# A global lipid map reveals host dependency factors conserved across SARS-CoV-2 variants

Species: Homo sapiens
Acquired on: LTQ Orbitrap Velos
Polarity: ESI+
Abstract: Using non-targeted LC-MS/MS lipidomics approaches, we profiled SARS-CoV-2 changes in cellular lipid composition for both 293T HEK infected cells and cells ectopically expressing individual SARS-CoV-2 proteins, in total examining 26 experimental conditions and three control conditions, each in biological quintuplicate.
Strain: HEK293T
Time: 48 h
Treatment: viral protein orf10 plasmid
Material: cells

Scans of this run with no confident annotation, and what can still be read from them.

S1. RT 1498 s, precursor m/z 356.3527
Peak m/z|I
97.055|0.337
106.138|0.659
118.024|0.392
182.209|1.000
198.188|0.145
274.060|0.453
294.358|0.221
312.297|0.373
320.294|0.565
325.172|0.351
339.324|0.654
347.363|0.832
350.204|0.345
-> Composition C22H46NO2+; not identified further. Some main peaks are unassigned, so the spectrum may be mixed.

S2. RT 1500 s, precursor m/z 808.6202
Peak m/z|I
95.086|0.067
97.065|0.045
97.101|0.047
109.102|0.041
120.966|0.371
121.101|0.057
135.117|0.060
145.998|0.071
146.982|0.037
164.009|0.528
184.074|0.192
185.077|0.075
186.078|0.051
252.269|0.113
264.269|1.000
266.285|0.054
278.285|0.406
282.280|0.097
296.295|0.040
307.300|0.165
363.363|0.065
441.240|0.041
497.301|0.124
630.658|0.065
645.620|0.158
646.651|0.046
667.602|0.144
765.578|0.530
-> Ion formula probably C47H87NO7P+. This scan alone may not settle the call. Estimated probability 0.77.
Peak assignments: m/z 95.086 C7H11+ | m/z 97.065 C6H9O+ | m/z 97.101 C7H13+ | m/z 109.102 C8H13+ | m/z 121.101 C9H13+ | m/z 135.117 C10H15+ | m/z 184.074 C5H15NO4P+ | m/z 252.269 C17H34N+ | m/z 264.269 C18H34N+ | m/z 266.285 C18H36N+ | m/z 278.285 C19H36N+ | m/z 282.280 C18H36NO+ | m/z 296.295 C19H38NO+ | m/z 307.300 C21H39O+ | m/z 363.363 C25H47O+ | m/z 441.240 C23H38O6P+ | m/z 630.658 C43H84NO+ | m/z 645.620 C43H81O3+ | m/z 646.651 C43H84NO2+ | m/z 667.602 C45H79O3+ | m/z 765.578 C45H82O7P+ (loss of C2H5N)

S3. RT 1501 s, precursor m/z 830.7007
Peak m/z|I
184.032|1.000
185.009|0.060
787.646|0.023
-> Ion formula probably C48H97NO7P+. This scan alone may not settle the call. Estimated probability 0.89.

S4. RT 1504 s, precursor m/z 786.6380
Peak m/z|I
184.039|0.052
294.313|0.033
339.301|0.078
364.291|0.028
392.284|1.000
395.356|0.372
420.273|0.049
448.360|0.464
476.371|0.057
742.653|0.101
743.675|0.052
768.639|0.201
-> Tentatively the lipid PE O-40:2 (C45H88NO7P, [M+H]+). This scan alone may not settle the call. Estimated probability 0.65.
Peak assignments: m/z 184.039 C11H6NO2+ | m/z 395.356 C28H45N+•

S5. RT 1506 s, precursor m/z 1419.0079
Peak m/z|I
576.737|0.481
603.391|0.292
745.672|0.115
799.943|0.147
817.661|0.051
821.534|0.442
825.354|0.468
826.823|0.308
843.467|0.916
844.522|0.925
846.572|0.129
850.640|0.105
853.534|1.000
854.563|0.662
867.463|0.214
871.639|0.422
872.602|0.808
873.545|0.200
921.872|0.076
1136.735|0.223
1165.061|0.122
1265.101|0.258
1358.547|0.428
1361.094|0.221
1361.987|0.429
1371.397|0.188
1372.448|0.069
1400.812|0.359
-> Ion formula probably C77H146NO17P2+. This scan alone may not settle the call. Some main peaks are unassigned, so the spectrum may be mixed.

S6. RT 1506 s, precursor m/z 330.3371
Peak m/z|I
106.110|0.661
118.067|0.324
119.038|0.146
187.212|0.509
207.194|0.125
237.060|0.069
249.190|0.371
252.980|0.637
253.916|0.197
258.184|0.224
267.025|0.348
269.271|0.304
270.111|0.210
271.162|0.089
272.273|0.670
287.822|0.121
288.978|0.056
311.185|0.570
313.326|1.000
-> Ion formula probably C20H44NO2+. Some main peaks are unassigned, so the spectrum may be mixed.

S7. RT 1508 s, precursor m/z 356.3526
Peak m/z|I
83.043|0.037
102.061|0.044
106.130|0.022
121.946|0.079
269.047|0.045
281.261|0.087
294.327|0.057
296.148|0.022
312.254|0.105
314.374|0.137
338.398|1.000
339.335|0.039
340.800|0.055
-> Ion formula probably C22H46NO2+. Some main peaks are unassigned, so the spectrum may be mixed.

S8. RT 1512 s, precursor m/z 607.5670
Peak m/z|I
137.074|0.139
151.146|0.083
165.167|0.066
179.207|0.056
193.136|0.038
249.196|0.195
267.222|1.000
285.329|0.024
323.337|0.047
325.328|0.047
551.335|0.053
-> Composition C39H75O4+; not identified further. This scan alone may not settle the call. Some main peaks are unassigned, so the spectrum may be mixed.

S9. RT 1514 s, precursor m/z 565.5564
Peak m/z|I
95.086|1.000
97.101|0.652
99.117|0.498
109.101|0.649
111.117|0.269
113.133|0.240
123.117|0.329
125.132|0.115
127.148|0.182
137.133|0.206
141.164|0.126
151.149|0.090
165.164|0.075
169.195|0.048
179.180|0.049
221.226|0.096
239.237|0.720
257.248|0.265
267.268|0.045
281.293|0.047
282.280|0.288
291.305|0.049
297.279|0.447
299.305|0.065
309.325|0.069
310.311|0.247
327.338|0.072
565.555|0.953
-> Formula candidates: C37H73O3+ 0.80. If right, neutral C37H72O3, [M+H]+. If C37H73O3+: peaks explained: 297.279 C19H37O2+, 291.305 C21H39+, 267.268 C18H35O+, 257.248 C16H33O2+, 239.237 C16H31O+, 221.226 C16H29+, 179.180 C13H23+, 169.195 C12H25+, 165.164 C12H21+, 151.149 C11H19+, 141.164 C10H21+, 137.133 C10H17+, 127.148 C9H19+, 125.132 C9H17+, 123.117 C9H15+, 113.133 C8H17+, 111.117 C8H15+, 109.101 C8H13+, 99.117 C7H15+, 97.101 C7H13+, 95.086 C7H11+.

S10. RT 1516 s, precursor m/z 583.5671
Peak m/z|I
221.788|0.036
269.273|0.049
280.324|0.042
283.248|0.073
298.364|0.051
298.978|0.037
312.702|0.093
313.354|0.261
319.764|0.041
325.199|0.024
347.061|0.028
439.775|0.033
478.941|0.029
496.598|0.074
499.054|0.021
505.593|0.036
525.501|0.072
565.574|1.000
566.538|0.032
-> Composition C37H75O4+; not identified further. This scan alone may not settle the call. Some main peaks are unassigned, so the spectrum may be mixed.

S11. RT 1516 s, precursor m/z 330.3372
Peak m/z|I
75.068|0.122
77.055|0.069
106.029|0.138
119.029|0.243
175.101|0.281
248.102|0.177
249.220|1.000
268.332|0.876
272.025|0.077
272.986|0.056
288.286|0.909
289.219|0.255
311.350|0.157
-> Ion formula probably C20H44NO2+. Some main peaks are unassigned, so the spectrum may be mixed.

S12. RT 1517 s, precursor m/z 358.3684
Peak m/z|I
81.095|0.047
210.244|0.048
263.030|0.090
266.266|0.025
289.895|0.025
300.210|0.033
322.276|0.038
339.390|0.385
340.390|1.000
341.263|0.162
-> Ion formula probably C22H48NO2+. Some main peaks are unassigned, so the spectrum may be mixed.

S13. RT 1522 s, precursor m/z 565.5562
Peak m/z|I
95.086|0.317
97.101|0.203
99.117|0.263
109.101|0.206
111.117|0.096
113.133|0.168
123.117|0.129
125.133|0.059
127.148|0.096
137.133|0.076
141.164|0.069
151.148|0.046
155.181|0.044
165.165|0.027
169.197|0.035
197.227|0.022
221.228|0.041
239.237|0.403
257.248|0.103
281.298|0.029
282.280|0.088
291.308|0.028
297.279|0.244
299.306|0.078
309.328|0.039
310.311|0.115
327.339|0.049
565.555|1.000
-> Formula candidates: C37H73O3+ 0.69. If right, neutral C37H72O3, [M+H]+. If C37H73O3+: assigned ions: 297.279 C19H37O2+, 257.248 C16H33O2+, 239.237 C16H31O+, 197.227 C14H29+, 151.148 C11H19+, 141.164 C10H21+, 137.133 C10H17+, 127.148 C9H19+, 125.133 C9H17+, 123.117 C9H15+, 113.133 C8H17+, 111.117 C8H15+, 109.101 C8H13+, 99.117 C7H15+, 97.101 C7H13+, 95.086 C7H11+.

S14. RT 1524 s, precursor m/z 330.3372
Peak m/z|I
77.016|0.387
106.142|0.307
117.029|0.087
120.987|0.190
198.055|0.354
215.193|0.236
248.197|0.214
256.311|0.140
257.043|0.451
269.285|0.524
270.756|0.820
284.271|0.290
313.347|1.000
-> Composition C20H44NO2+; not identified further. Some main peaks are unassigned, so the spectrum may be mixed.

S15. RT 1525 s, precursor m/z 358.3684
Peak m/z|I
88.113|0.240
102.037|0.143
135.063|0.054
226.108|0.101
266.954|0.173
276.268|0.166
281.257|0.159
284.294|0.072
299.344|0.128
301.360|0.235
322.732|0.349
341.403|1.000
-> Composition C22H48NO2+; not identified further.

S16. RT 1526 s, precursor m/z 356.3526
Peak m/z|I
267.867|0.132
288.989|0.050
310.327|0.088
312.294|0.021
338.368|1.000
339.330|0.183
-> Composition C22H46NO2+; not identified further. Some main peaks are unassigned, so the spectrum may be mixed.

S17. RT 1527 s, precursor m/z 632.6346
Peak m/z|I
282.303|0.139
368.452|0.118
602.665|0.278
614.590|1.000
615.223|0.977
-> Composition C42H82NO2+; not identified further. This scan alone may not settle the call. Some main peaks are unassigned, so the spectrum may be mixed.

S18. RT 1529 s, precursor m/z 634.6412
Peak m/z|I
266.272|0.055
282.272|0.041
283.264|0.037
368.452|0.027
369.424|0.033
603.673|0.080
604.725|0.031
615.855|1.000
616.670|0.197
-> Ion formula probably C42H82NO2+. The selected precursor is its M+2 isotope peak.

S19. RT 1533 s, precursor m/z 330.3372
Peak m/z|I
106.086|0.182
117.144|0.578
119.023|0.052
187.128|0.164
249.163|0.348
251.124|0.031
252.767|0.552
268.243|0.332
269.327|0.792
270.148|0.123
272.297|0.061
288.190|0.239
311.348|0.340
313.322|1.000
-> Composition C20H44NO2+; not identified further. Some main peaks are unassigned, so the spectrum may be mixed.
